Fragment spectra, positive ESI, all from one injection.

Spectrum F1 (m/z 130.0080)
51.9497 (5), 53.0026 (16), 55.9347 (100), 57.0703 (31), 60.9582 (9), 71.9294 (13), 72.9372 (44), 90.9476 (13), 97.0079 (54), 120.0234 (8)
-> Reads as inorganic or metal-containing ion. Retention 7.7 min.

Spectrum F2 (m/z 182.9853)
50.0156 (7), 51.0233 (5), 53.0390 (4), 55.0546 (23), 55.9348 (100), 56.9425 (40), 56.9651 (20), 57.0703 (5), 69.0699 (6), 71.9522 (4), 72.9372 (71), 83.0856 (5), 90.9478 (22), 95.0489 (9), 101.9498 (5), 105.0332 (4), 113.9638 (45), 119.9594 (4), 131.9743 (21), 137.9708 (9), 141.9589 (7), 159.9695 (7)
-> Reads as inorganic or metal-containing ion. Retention 7.8 min.

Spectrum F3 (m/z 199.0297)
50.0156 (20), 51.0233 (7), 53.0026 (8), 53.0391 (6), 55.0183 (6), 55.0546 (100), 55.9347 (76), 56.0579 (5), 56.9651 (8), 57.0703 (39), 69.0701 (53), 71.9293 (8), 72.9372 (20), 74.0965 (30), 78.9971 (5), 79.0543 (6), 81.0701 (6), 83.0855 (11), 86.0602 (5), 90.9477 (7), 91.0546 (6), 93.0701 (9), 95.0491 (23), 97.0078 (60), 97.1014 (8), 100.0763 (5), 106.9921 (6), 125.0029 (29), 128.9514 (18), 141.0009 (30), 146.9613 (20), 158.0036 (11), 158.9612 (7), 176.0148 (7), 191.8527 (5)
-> Unknown. Retention 7.8 min.

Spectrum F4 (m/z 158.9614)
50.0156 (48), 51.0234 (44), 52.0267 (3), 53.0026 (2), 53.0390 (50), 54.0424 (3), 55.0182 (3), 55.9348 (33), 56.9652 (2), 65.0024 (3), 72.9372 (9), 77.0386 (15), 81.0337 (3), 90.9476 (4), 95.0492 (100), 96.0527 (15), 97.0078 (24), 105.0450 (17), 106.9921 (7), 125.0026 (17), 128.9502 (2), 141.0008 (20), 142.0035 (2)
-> No confident match or formula. Retention 7.8 min.

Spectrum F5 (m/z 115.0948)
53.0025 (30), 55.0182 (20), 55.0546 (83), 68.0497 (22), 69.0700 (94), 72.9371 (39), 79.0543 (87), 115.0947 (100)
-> Tentatively Caprolactam, OC1=NCCCCC1 (C6H11NO, [M+H]+). The selected precursor is its M+1 isotope peak. Retention 7.8 min.

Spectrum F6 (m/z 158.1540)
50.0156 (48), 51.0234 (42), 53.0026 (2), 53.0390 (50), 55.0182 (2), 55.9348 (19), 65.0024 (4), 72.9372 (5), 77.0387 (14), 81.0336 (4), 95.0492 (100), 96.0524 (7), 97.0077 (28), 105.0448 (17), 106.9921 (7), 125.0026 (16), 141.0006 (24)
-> Tentative composition C9H20NO+. The call may need more than this one scan. Some main peaks are unassigned, so the spectrum may be mixed. Retention 7.8 min.

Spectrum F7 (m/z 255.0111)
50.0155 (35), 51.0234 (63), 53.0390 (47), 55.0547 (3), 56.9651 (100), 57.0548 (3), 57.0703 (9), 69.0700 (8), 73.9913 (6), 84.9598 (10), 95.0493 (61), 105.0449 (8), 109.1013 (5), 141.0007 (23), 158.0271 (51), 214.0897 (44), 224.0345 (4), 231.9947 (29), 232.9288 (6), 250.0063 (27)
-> Small ions: 53.0390 C4H5+, 51.0234 C4H3+. Retention 7.7 min.

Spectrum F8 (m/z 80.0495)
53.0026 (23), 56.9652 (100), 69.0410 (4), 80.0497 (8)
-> Composition C5H6N+; not identified further. Possibly formed in the source. Some main peaks are unassigned, so the spectrum may be mixed. Retention 7.8 min.

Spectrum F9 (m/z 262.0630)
50.0155 (5), 51.0233 (19, C4H3+), 56.9652 (7), 65.0387 (4, C5H5+ loss of C9H8ClNO2), 71.9520 (5), 89.0387 (8, C7H5+ loss of C7H8ClNO2), 93.8669 (5), 104.8997 (5), 113.0391 (8, C9H5+ loss of C5H8ClNO2), 115.0550 (5, C9H7+ loss of C5H6ClNO2), 139.0544 (27, C11H7+ loss of C3H6ClNO2), 140.0493 (10, C10H6N+ loss of C4H7ClO2), 147.8698 (4), 167.0731 (100, C12H9N+•), 168.0765 (9), 190.1271 (4), 202.0422 (59, C12H9ClN+ loss of C2H4O2), 216.0574 (9, C13H11ClN+ loss of CH2O2), 244.0527 (87, C14H11ClNO+ loss of H2O), 245.0546 (4), 262.0632 (83, precursor)
-> [M+H]+ of C14H12ClNO2, probably 3-(4-chlorophenyl)-3-pyridin-2-ylpropanoic acid, O=C(O)CC(c1ccc(Cl)cc1)c1ccccn1. Retention 7.7 min.
Candidates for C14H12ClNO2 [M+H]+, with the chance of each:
  0.75 3-(4-chlorophenyl)-3-pyridin-2-ylpropanoic acid, O=C(O)CC(c1ccc(Cl)cc1)c1ccccn1
  0.25 not listed

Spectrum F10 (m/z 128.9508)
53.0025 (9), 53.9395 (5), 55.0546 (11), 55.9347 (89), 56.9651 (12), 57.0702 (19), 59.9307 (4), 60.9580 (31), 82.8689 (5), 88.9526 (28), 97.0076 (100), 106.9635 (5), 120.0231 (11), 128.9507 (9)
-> Probably not a sample metabolite as such: iron adduct ion, FeC2H3NO2+. Retention 7.8 min.

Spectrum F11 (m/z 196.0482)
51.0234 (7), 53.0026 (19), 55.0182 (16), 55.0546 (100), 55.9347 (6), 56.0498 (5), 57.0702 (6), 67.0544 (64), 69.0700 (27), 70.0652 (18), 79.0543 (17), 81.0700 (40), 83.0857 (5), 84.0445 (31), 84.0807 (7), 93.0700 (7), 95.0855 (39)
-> Small ions: 84.0445 C4H6NO+, 55.0182 C3H3O+, 51.0234 C4H3+. Commonly read as 84.0445 (glutamate or glutamine fragment), though other structures fit. Tentative formulas, best first: C6H11KN3O2+, score 0.11. Retention 7.7 min.

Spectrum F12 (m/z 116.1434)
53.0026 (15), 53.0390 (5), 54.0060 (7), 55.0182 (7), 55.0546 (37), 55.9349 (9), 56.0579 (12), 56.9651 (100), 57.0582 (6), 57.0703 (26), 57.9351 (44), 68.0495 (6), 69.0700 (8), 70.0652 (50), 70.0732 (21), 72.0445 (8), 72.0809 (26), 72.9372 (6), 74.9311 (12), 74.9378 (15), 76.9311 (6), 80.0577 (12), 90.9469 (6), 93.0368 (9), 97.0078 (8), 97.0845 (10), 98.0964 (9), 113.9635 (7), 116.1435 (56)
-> Composition C7H18N+; not identified further. This scan alone may not settle the call. Retention 7.8 min.

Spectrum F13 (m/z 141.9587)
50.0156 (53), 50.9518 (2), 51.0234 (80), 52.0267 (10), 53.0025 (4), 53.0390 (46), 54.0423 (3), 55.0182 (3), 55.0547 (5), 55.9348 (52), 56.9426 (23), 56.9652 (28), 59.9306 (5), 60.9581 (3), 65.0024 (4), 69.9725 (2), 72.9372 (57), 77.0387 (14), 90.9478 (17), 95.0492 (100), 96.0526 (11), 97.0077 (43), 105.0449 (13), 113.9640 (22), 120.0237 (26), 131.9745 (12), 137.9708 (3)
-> Probably not a sample metabolite as such: iron adduct ion, FeC3H4NO2+. Retention 7.7 min.

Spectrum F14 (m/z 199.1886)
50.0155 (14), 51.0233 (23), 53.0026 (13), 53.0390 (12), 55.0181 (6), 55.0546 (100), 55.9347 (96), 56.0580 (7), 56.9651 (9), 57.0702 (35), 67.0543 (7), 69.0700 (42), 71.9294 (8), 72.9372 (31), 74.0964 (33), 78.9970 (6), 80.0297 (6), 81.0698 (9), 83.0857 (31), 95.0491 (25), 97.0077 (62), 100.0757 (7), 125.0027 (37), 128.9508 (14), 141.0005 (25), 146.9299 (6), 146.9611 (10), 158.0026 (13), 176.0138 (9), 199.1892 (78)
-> Small ions: 74.0964 C4H12N+. Retention 7.8 min.

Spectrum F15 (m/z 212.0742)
50.0155 (50, C4H2+•), 51.0234 (67, C4H3+ loss of C6H11NO2S), 52.0267 (2), 53.0026 (6, C3HO+ loss of C7H13NOS), 53.0390 (47, C4H5+ loss of C6H9NO2S), 55.0183 (5, C3H3O+ loss of C7H11NOS), 55.0545 (10, C4H7+ loss of C6H7NO2S), 56.9652 (9), 57.0702 (8, C4H9+ loss of C6H5NO2S), 67.0543 (3), 69.0700 (5, C5H9+ loss of C5H5NO2S), 70.0652 (33, C4H8N+ loss of C6H6O2S), 71.0729 (6), 77.0388 (8, C6H5+ loss of C4H9NO2S), 88.0759 (5, C4H10NO+ loss of C6H4OS), 91.0543 (2), 95.0492 (100, C6H7O+ loss of C4H7NOS), 96.0526 (7), 105.0446 (17), 141.0005 (56, C6H5O2S+ loss of C4H9N), 142.0038 (2), 170.0267 (6, C7H8NO2S+ loss of C3H6), 212.0742 (25, precursor)
-> Tentative composition C10H14NO2S+. Retention 7.7 min.
Candidates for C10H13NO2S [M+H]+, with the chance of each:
  0.44 1-(benzenesulfonyl)pyrrolidine, O=S(=O)(c1ccccc1)N1CCCC1
  0.56 not listed

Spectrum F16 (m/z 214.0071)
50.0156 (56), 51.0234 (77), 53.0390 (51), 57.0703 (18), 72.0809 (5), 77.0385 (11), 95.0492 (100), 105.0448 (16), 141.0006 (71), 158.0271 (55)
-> Unknown. Retention 7.7 min.

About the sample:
Sample origin: Homo sapiens
Mass spectrometer: Q Exactive
Sample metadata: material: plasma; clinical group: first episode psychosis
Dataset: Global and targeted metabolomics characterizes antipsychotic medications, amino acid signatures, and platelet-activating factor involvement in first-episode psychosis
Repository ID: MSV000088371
